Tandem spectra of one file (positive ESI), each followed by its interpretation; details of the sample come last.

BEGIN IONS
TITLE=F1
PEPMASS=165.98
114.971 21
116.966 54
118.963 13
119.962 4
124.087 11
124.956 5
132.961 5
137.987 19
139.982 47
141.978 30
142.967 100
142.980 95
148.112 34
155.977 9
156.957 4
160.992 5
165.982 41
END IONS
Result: Likely inorganic or metal-containing ion. Estimated probability 0.80. Elutes at 119 s.

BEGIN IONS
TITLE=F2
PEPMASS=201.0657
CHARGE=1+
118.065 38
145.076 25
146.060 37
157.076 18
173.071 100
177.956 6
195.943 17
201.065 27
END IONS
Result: No confident match or formula. Elutes at 138 s.

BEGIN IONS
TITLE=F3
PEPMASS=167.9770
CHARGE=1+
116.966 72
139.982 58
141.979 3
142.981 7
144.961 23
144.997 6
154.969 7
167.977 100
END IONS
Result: Likely inorganic or metal-containing ion. Estimated probability 0.80. Elutes at 150 s.

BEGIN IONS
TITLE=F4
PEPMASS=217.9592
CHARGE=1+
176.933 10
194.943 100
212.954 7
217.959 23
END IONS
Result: Likely inorganic or metal-containing ion. Estimated probability 0.80. Elutes at 149 s.

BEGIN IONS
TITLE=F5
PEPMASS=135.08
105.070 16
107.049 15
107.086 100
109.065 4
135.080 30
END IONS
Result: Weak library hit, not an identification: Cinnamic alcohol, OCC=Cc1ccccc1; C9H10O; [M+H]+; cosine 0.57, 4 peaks. Elutes at 107 s.

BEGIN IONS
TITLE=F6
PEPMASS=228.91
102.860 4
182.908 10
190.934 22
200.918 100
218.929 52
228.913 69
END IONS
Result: Likely inorganic or metal-containing ion. Estimated probability 0.80. Elutes at 129 s.

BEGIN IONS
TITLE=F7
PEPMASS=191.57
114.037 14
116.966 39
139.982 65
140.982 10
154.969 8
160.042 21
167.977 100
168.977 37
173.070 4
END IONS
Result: Likely inorganic or metal-containing ion. Estimated probability 0.80. Elutes at 130 s.

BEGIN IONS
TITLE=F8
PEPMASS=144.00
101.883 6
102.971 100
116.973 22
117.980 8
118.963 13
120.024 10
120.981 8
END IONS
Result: Likely inorganic or metal-containing ion. Estimated probability 0.80. Elutes at 149 s.

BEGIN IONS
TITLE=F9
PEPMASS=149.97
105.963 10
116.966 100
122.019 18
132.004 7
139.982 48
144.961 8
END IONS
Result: Likely inorganic or metal-containing ion. Estimated probability 0.80. Elutes at 113 s.

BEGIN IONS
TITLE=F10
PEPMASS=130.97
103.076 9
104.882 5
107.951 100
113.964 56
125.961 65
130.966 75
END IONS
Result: Likely inorganic or metal-containing ion. Estimated probability 0.80. Elutes at 111 s.

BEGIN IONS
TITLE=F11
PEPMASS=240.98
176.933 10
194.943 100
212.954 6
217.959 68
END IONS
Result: Likely inorganic or metal-containing ion. Estimated probability 0.80. Elutes at 143 s.

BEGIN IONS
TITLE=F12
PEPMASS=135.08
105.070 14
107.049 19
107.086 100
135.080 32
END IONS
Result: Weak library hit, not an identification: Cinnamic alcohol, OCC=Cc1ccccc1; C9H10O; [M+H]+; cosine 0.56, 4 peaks. Elutes at 151 s.

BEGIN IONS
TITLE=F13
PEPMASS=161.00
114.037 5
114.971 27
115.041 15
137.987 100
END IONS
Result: Likely inorganic or metal-containing ion. Estimated probability 0.80. Elutes at 139 s.

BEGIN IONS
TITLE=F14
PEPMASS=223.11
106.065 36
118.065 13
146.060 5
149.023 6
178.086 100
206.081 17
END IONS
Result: Unassigned. Elutes at 136 s.

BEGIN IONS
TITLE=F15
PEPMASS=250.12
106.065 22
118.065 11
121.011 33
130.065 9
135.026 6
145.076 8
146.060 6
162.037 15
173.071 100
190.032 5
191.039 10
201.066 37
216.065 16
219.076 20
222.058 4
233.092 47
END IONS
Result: Not annotated. Elutes at 136 s.

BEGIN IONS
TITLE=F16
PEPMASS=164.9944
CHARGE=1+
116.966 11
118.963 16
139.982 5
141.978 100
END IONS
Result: Likely inorganic or metal-containing ion. Estimated probability 0.80. Elutes at 130 s.

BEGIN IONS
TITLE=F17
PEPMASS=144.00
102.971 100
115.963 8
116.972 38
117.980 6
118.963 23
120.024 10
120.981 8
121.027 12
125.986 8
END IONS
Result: Likely inorganic or metal-containing ion. Estimated probability 0.80. Elutes at 112 s.

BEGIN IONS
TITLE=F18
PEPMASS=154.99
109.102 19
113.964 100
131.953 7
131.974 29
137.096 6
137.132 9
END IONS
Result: Likely inorganic or metal-containing ion. Estimated probability 0.80. Elutes at 114 s.

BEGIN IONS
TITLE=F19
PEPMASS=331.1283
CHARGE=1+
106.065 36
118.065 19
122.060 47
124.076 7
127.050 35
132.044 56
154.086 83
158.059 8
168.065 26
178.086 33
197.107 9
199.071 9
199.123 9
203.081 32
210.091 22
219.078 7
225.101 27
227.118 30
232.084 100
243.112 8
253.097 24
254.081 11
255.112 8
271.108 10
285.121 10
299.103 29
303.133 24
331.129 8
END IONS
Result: No confident match or formula. Elutes at 138 s.

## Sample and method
Acquired on: qExactive
Method: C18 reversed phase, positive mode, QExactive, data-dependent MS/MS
Run type: blank
Data set: Fermentation Festival Samples GNPS
